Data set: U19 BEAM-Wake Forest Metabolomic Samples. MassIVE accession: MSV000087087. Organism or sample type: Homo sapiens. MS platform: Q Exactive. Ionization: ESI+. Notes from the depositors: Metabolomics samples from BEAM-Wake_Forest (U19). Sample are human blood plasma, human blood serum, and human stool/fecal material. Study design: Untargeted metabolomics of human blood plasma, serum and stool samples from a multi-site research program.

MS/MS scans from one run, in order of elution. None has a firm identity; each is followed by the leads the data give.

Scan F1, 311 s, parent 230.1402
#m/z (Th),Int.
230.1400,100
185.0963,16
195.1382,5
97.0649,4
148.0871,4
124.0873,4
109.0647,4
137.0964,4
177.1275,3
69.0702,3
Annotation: Ion formula probably C12H16N5+. This scan alone may not settle the call.

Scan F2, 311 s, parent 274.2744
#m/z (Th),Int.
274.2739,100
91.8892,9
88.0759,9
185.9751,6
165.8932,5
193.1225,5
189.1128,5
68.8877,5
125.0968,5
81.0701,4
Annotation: Composition C16H36NO2+; not identified further. This scan alone may not settle the call.

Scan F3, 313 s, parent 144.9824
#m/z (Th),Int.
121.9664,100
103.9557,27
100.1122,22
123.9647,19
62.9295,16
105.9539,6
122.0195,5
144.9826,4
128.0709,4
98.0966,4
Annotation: Reads as inorganic or metal-containing ion. Confidence 0.80.

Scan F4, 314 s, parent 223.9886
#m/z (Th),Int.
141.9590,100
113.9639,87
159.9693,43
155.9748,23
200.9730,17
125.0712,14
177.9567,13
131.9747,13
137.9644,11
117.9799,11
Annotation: Reads as inorganic or metal-containing ion. Confidence 0.80.

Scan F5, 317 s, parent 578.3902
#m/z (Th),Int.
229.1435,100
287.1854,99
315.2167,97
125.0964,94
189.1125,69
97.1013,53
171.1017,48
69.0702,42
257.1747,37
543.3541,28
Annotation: Ion formula probably C29H56NO10+. Confidence 0.70.
Peaks:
- 69.0702 = C5H9+
- 97.1013 = C7H13+
- 125.0964 = C8H13O+
- 171.1017 = C9H15O3+
- 189.1125 = C9H17O4+
- 229.1435 = C12H21O4+
- 257.1747 = C14H25O4+
- 287.1854 = C15H27O5+
- 315.2167 = C17H31O5+
- 543.3541 = C29H51O9+ loss of H2O + NH3

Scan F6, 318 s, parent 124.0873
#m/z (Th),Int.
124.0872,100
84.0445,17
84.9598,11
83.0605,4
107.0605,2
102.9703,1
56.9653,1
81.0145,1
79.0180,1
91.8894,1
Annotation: Ion formula probably C6H10N3+.

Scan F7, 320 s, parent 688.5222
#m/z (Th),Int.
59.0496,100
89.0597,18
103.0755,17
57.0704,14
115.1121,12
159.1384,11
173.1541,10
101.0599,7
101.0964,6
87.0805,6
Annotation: Likely formula C34H70O12 ([M+NH4]+, ion C34H74NO12+). Confidence 0.87.
Peaks:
- 57.0704 = C4H9+
- 59.0496 = C3H7O+
- 87.0805 = C5H11O+
- 89.0597 = C4H9O2+
- 101.0599 = C5H9O2+
- 101.0964 = C6H13O+
- 103.0755 = C5H11O2+
- 115.1121 = C7H15O+
- 159.1384 = C9H19O2+
- 173.1541 = C10H21O2+

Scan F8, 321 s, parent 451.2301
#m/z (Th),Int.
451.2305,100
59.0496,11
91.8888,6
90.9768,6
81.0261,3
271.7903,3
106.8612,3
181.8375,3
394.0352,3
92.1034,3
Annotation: Composition C22H36NaO8+; not identified further. This ion alone may not settle the call.

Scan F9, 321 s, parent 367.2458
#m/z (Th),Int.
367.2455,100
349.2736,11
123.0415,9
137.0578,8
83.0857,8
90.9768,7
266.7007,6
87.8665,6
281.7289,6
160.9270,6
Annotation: Ion formula probably C19H36NaO5+. This ion alone may not settle the call.

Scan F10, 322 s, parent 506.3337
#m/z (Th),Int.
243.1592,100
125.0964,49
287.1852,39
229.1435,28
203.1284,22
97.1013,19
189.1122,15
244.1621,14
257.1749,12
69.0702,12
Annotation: Ion formula probably C25H48NO9+. This scan alone may not settle the call. Confidence 0.73.
Peaks:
- 69.0702 = C5H9+
- 97.1013 = C7H13+
- 125.0964 = C8H13O+
- 189.1122 = C9H17O4+
- 203.1284 = C10H19O4+
- 229.1435 = C12H21O4+
- 243.1592 = C13H23O4+
- 257.1749 = C14H25O4+
- 287.1852 = C15H27O5+

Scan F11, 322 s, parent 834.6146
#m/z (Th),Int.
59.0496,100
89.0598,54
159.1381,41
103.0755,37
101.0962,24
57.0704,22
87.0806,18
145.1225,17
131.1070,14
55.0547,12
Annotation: Likely formula C41H84O15 ([M+NH4]+, ion C41H88NO15+). Confidence 0.74.
Peaks:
- 55.0547 = C4H7+
- 57.0704 = C4H9+
- 59.0496 = C3H7O+
- 87.0806 = C5H11O+
- 89.0598 = C4H9O2+
- 101.0962 = C6H13O+
- 103.0755 = C5H11O2+
- 131.1070 = C7H15O2+
- 145.1225 = C8H17O2+
- 159.1381 = C9H19O2+

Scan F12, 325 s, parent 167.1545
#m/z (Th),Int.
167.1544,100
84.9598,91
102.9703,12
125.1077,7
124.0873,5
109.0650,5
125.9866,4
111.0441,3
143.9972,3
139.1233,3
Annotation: Ion formula probably C10H19N2+. The call may need more than this one scan. Much of the strong signal is not assigned to this ion.

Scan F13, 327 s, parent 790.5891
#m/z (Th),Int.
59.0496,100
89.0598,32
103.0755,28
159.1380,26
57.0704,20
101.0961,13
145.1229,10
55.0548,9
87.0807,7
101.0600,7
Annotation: Likely formula C39H80O14 ([M+NH4]+, ion C39H84NO14+). Confidence 0.78.
Peaks:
- 55.0548 = C4H7+
- 57.0704 = C4H9+
- 59.0496 = C3H7O+
- 87.0807 = C5H11O+
- 89.0598 = C4H9O2+
- 101.0600 = C5H9O2+
- 101.0961 = C6H13O+
- 103.0755 = C5H11O2+
- 145.1229 = C8H17O2+
- 159.1380 = C9H19O2+

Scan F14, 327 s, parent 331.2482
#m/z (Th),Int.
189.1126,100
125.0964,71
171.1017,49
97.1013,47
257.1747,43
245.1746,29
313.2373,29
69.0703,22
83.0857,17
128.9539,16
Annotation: [M+H]+ of C18H34O5; a weak lead is 1-O-butyl 12-O-(2-hydroxyethyl) dodecanedioate, CCCCOC(=O)CCCCCCCCCCC(=O)OCCO or something close to it. Confidence 0.52.
Peaks:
- 69.0703 = C5H9+
- 83.0857 = C6H11+
- 97.1013 = C7H13+
- 125.0964 = C8H13O+
- 171.1017 = C9H15O3+
- 189.1126 = C9H17O4+
- 245.1746 = C13H25O4+ loss of C5H10O
- 257.1747 = C14H25O4+ loss of C4H10O
- 313.2373 = C18H33O4+ loss of H2O

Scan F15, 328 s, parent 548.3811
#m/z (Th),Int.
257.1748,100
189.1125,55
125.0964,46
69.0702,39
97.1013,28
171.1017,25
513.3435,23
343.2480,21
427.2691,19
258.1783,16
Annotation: Likely formula C28H50O9 ([M+NH4]+, ion C28H54NO9+). Confidence 0.76.
Peaks:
- 69.0702 = C5H9+
- 97.1013 = C7H13+
- 125.0964 = C8H13O+
- 171.1017 = C9H15O3+
- 189.1125 = C9H17O4+
- 257.1748 = C14H25O4+
- 343.2480 = C19H35O5+
- 513.3435 = C28H49O8+ loss of H2O + NH3

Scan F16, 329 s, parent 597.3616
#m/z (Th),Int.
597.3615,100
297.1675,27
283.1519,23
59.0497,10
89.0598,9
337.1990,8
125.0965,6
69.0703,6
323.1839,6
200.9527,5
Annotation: Low-mass fragments fit 125.0965 C8H13O+, 89.0598 C4H9O2+, 69.0703 C5H9+, 59.0497 C3H7O+. Often a marker: 89.0598 (polyethylene glycol unit); isomers are possible.

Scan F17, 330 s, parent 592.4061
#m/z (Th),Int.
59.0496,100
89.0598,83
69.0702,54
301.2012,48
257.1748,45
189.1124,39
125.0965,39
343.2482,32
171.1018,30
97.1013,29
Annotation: Ion formula probably C30H58NO10+. Confidence 0.54.
Peaks:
- 59.0496 = C3H7O+
- 69.0702 = C5H9+
- 89.0598 = C4H9O2+
- 97.1013 = C7H13+
- 125.0965 = C8H13O+
- 171.1018 = C9H15O3+
- 189.1124 = C9H17O4+
- 257.1748 = C14H25O4+
- 301.2012 = C16H29O5+
- 343.2482 = C19H35O5+

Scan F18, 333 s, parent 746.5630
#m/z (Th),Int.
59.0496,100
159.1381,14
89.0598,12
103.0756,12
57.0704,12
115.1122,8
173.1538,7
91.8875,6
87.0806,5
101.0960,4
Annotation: Ion formula probably C37H80NO13+. Confidence 0.66.
Peaks:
- 57.0704 = C4H9+
- 59.0496 = C3H7O+
- 87.0806 = C5H11O+
- 89.0598 = C4H9O2+
- 101.0960 = C6H13O+
- 103.0756 = C5H11O2+
- 115.1122 = C7H15O+
- 159.1381 = C9H19O2+
- 173.1538 = C10H21O2+

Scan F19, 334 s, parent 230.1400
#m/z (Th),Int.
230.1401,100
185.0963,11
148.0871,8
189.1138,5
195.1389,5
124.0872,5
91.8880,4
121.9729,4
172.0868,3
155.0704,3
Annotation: Ion formula probably C12H16N5+. This scan alone may not settle the call.

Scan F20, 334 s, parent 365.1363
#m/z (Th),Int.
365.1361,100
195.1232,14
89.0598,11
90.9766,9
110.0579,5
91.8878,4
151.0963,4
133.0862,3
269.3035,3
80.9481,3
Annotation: Composition C20H22NaO5+; not identified further. This scan alone may not settle the call.

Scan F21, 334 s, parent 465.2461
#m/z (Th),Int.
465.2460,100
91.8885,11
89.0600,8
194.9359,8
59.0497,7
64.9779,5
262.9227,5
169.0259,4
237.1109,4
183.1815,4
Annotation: Composition C23H38NaO8+; not identified further. This ion alone may not settle the call.

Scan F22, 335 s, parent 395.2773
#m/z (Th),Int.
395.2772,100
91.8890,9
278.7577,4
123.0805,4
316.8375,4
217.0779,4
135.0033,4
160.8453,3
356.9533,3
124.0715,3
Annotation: Composition C21H40NaO5+; not identified further. This ion alone may not settle the call.

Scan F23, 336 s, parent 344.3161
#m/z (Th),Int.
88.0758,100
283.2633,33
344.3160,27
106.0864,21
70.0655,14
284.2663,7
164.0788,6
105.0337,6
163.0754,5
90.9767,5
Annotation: [M+H]+ of C20H41NO3; a weak lead is N,N-bis(2-hydroxyethyl)hexadecanamide, CCCCCCCCCCCCCCCC(=O)N(CCO)CCO or something close to it. Confidence 0.65.
Peaks:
- 70.0655 = C4H8N+
- 88.0758 = C4H10NO+
- 106.0864 = C4H12NO2+
- 283.2633 = C18H35O2+ loss of C2H7NO
- 344.3160 = C20H42NO3+ precursor
Ranked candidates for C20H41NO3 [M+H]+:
- 65% N,N-bis(2-hydroxyethyl)hexadecanamide, CCCCCCCCCCCCCCCC(=O)N(CCO)CCO
- 4% 2-(2-hydroxyethylamino)ethyl hexadecanoate, CCCCCCCCCCCCCCCC(=O)OCCNCCO (in silico)
- 31% none of these

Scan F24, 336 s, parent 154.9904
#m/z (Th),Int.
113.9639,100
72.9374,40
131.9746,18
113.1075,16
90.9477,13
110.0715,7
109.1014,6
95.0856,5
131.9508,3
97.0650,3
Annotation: Reads as inorganic or metal-containing ion. Confidence 0.80.

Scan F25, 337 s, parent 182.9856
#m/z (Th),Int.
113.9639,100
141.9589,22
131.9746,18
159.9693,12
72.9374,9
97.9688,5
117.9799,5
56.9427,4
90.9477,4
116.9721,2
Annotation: Reads as inorganic or metal-containing ion. Confidence 0.80.

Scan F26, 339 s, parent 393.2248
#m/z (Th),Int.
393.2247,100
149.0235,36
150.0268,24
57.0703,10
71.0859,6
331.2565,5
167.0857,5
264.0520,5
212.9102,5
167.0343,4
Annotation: Likely formula C20H34O6 ([M+Na]+, ion C20H34NaO6+). This ion alone may not settle the call. Confidence 0.78.
Peaks:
- 57.0703 = C4H9+
- 71.0859 = C5H11+
- 149.0235 = C8H5O3+
- 167.0343 = C8H7O4+
- 167.0857 = C13H11+
- 393.2247 = C20H34NaO6+ precursor

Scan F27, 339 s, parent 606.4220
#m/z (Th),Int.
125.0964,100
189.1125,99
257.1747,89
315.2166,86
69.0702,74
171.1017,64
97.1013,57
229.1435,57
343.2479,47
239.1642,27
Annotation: Likely formula C31H56O10 ([M+NH4]+, ion C31H60NO10+). Confidence 0.84.
Peaks:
- 69.0702 = C5H9+
- 97.1013 = C7H13+
- 125.0964 = C8H13O+
- 171.1017 = C9H15O3+
- 189.1125 = C9H17O4+
- 229.1435 = C12H21O4+
- 239.1642 = C14H23O3+
- 257.1747 = C14H25O4+
- 315.2166 = C17H31O5+
- 343.2479 = C19H35O5+

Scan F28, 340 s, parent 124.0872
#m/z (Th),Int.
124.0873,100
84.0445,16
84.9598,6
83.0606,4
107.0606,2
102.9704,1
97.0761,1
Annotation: Ion formula probably C6H10N3+.

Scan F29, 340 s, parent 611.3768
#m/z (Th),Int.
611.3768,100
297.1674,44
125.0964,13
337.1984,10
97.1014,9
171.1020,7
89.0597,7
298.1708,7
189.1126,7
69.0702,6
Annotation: Likely formula C31H56O10 ([M+Na]+, ion C31H56NaO10+). Confidence 0.76.
Peaks:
- 69.0702 = C5H9+
- 89.0597 = C4H9O2+
- 97.1014 = C7H13+
- 125.0964 = C8H13O+
- 171.1020 = C9H15O3+
- 189.1126 = C9H17O4+
- 297.1674 = C14H26NaO5+
- 337.1984 = C17H30NaO5+
- 611.3768 = C31H56NaO10+ precursor

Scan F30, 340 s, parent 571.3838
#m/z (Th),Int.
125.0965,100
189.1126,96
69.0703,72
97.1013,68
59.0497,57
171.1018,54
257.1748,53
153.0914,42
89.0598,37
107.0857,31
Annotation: Tentative formulas, best first: C31H55O9+ 0.73. The first would be C31H54O9 as [M+H]+. If C31H55O9+: fragment formulas: 257.1748 C14H25O4+, 189.1126 C9H17O4+, 171.1018 C9H15O3+, 153.0914 C9H13O2+, 125.0965 C8H13O+, 107.0857 C8H11+, 97.1013 C7H13+, 69.0703 C5H9+, 59.0497 C3H7O+.

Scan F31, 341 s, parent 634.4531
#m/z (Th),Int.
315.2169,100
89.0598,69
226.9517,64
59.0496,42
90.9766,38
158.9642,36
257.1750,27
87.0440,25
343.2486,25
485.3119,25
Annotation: Likely formula C33H60O10 ([M+NH4]+, ion C33H64NO10+). Confidence 0.73.
Peaks:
- 59.0496 = C3H7O+
- 87.0440 = C4H7O2+
- 89.0598 = C4H9O2+
- 257.1750 = C14H25O4+
- 315.2169 = C17H31O5+
- 343.2486 = C19H35O5+

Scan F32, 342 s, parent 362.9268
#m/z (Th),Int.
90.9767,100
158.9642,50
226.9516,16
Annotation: Reads as inorganic or metal-containing ion. Confidence 0.80.

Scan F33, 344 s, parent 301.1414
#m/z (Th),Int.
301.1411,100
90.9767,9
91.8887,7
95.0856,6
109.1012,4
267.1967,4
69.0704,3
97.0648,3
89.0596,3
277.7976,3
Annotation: Ion formula probably C16H22NaO4+. This scan alone may not settle the call.

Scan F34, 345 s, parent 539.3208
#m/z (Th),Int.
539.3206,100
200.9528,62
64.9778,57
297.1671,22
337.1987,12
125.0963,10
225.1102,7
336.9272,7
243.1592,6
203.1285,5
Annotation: Low-mass fragments fit 125.0963 C8H13O+.
